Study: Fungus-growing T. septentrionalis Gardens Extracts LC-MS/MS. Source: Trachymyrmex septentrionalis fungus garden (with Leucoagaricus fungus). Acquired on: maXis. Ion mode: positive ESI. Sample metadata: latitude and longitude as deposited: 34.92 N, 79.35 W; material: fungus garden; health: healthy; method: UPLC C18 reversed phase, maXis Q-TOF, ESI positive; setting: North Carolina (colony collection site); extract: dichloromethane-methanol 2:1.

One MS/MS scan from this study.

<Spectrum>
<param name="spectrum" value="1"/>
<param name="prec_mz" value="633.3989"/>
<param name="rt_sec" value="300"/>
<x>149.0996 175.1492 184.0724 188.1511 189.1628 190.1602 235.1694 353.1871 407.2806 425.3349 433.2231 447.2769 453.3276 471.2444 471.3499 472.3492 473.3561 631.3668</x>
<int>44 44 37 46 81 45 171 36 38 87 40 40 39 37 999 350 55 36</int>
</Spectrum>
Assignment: Tentative composition C36H57O9+. (p = 0.56).
Annotated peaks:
  175.1492: C13H19+
  189.1628: C14H21+
  235.1694: C15H23O2+
  433.2231: C24H33O7+
  447.2769: C26H39O6+
  471.3499: C30H47O4+
